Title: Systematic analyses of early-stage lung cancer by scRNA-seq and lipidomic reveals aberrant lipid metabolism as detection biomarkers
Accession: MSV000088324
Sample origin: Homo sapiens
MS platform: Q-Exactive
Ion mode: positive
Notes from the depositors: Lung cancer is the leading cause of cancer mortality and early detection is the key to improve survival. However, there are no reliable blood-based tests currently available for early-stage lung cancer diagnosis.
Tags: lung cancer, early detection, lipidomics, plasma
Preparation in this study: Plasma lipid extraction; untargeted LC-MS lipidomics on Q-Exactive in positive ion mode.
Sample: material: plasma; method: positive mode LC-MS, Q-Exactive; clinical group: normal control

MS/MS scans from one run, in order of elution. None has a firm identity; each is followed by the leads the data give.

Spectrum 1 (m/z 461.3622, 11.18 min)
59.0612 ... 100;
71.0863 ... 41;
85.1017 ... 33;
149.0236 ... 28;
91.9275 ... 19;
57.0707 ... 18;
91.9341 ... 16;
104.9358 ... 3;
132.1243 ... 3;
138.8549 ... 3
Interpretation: Ion formula C29H49O4+; adduct and structure open. This scan alone may not settle the call. Much of the strong signal is not assigned to this ion.

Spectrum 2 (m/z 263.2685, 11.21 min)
132.1385 ... 100 C7H18NO+;
86.0971 ... 14 C5H12N+;
219.1745 ... 10;
133.1423 ... 5;
146.1536 ... 2;
115.1356 ... 2
Interpretation: Ion formula probably C14H35N2O2+.

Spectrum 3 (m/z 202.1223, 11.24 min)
202.1228 ... 100 C13H16NO+ (precursor);
174.0915 ... 42 C11H12NO+;
175.0950 ... 4;
173.0835 ... 1;
145.0889 ... 1
Interpretation: Tentatively 6-ethoxy-2,4-dimethylquinoline, CCOc1ccc2nc(C)cc(C)c2c1 (C13H15NO, [M+H]+).
Ranked candidates for C13H15NO [M+H]+: 6-ethoxy-2,4-dimethylquinoline, CCOc1ccc2nc(C)cc(C)c2c1, p=66%; not listed, p=34%

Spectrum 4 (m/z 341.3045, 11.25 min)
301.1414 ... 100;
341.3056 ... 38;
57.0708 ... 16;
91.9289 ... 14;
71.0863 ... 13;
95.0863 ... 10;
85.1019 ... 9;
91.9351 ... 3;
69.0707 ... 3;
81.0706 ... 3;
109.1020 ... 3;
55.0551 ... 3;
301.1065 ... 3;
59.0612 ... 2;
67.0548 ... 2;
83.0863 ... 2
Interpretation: Ion formula C21H41O3+; adduct and structure open. Much of the strong signal is not assigned to this ion.

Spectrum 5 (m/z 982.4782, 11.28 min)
184.0737 ... 100;
86.0970 ... 28 C5H12N+;
982.4759 ... 22 C49H79KNNaO13P+ (precursor);
125.0000 ... 16;
198.0895 ... 8;
185.0775 ... 4;
946.4977 ... 3;
612.2603 ... 2
Interpretation: Ion formula probably C49H79KNNaO13P+. Another ion of the same compound would help confirm this.

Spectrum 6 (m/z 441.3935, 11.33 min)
59.0612 ... 100;
88.1127 ... 78;
71.0864 ... 53 C5H11+;
129.0551 ... 45 C6H9O3+;
111.0445 ... 36 C6H7O2+;
57.0707 ... 35 C4H9+;
147.0654 ... 33 C6H11O4+;
101.0603 ... 29 C5H9O2+;
85.1016 ... 25 C6H13+;
91.9303 ... 20;
311.2596 ... 8 C19H35O3+;
241.1807 ... 6 C14H25O3+;
91.9503 ... 5;
84.9085 ... 4;
55.0551 ... 4 C4H7+;
89.0729 ... 4
Interpretation: Ion C27H53O4+, likely [M+H]+ of C27H52O4; structure open. Class: Fatty Acyls.
Ranked candidates for C27H52O4 [M+H]+: CCCCCCCCCCCCCOC(=O)CCCCC(=O)OCCCCCCCC (in silico), p=14%; not listed, p=86%

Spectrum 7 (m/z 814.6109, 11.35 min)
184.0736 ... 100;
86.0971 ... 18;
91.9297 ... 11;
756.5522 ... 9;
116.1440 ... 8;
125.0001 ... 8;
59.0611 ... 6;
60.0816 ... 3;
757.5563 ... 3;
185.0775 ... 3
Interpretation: Small ions: 116.1440 C7H18N+, 86.0971 C5H12N+, 59.0611 C2H7N2+.

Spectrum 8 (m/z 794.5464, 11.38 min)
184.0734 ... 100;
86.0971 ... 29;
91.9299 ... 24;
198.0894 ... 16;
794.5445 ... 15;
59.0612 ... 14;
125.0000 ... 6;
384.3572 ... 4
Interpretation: Ion formula probably C45H79NO8P+. What was isolated is the M+2 isotope of that ion.
